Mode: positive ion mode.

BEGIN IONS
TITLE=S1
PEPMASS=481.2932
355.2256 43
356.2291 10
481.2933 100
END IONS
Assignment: Likely formula C28H42O5 ([M+Na]+, ion C28H42NaO5+). Elutes at 8.5 min.
Structure candidates for C28H42O5 [M+Na]+, most likely first: 30% Chaxine B, CC(C)C(C)C=CC(C)C1CCC2C(=CC(=O)OC3(C)CCC(O)CC3=O)C(=O)CCC21C; 3% CC(C)C(C)C=CC(C)C1CCC2C(=CC(=O)OC3CCC(C)(O)C(=O)C3)C(=O)CCC21C; 67% something else

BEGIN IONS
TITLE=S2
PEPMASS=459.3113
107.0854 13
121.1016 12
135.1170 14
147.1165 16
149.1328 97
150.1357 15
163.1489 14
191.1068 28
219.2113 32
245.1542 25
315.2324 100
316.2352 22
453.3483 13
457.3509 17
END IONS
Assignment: Likely formula C28H42O5 ([M+H]+, ion C28H43O5+). Elutes at 8.5 min.
Fragment ions: 107.0854: C8H11+; 121.1016: C9H13+; 135.1170: C10H15+; 147.1165: C11H15+; 149.1328: C11H17+; 163.1489: C12H19+; 191.1068: C12H15O2+; 219.2113: C16H27+; 245.1542: C16H21O2+; 315.2324: C21H31O2+
Structure candidates for C28H42O5 [M+H]+, most likely first: 19% Chaxine B, CC(C)C(C)C=CC(C)C1CCC2C(=CC(=O)OC3(C)CCC(O)CC3=O)C(=O)CCC21C; 81% something else

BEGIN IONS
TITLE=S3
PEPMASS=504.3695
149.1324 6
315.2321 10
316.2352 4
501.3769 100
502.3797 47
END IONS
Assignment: Composition C30H50NO5+; not identified further. A better scan would help confirm this. Some main peaks are unassigned, so the spectrum may be mixed. Elutes at 8.5 min.

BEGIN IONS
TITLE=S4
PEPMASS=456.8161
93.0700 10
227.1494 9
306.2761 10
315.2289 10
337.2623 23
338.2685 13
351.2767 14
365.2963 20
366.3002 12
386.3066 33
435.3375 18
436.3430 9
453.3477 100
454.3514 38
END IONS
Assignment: Small ions: 93.0700 C7H9+. No confident formula. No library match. Elutes at 8.6 min.

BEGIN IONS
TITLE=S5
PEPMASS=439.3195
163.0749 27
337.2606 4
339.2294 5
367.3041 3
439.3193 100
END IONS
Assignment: Likely formula C27H44O3 ([M+Na]+, ion C27H44NaO3+). Elutes at 8.6 min.
Fragment ions: 163.0749: C10H11O2+; 339.2294: C21H32NaO2+; 439.3193: C27H44NaO3+ (precursor)
Structure candidates for C27H44O3 [M+Na]+, most likely first: 25% Calcitriol, C=C1C(=CC=C2CCCC3(C)C2CCC3C(C)CCCC(C)(C)O)CC(O)CC1O; 75% something else

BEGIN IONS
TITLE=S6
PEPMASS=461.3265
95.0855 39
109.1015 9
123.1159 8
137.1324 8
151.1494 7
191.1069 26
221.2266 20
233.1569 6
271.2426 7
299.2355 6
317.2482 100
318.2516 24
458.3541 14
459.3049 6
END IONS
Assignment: Likely formula C28H44O5 ([M+H]+, ion C28H45O5+). Elutes at 8.6 min.
Fragment ions: 95.0855: C7H11+; 109.1015: C8H13+; 137.1324: C10H17+; 191.1069: C12H15O2+; 221.2266: C16H29+; 271.2426: C20H31+; 317.2482: C21H33O2+
Structure candidates for C28H44O5 [M+H]+, most likely first: 37% Chaxine D, CC(C)C(C)CCC(C)C1CCC2C(=CC(=O)OC3(C)CCC(O)CC3=O)C(=O)CCC21C; 63% something else

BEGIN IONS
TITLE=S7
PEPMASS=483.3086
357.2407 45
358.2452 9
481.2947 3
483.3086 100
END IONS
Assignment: Tentative composition C28H44NaO5+. Elutes at 8.6 min.
Fragment ions: 357.2407: C21H34NaO3+; 483.3086: C28H44NaO5+ (precursor)
Structure candidates for C28H44O5 [M+Na]+, most likely first: 23% Chaxine D, CC(C)C(C)CCC(C)C1CCC2C(=CC(=O)OC3(C)CCC(O)CC3=O)C(=O)CCC21C; 77% something else

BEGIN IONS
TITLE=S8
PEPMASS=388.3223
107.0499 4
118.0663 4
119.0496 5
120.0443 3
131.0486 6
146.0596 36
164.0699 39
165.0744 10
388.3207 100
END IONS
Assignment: Likely formula C25H41NO2 ([M+H]+, ion C25H42NO2+). Elutes at 8.7 min.
Fragment ions: 107.0499: C7H7O+; 119.0496: C8H7O+; 120.0443: C7H6NO+; 131.0486: C9H7O+; 146.0596: C9H8NO+; 164.0699: C9H10NO2+; 388.3207: C25H42NO2+ (precursor)

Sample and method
Source given for the study: food metagenome
Mass spectrometer: maXis
Extract: ethanol-water (19:1)
Setting: solid material, frozen
Material: Mushrooms_cooked_from_fresh_NS_as_to_fat_added_in_cooking
Method: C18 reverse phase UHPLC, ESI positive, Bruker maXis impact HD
Food category: food_source_fungi
Study: GFOP - Food - Beverage - Data set 1
Keywords: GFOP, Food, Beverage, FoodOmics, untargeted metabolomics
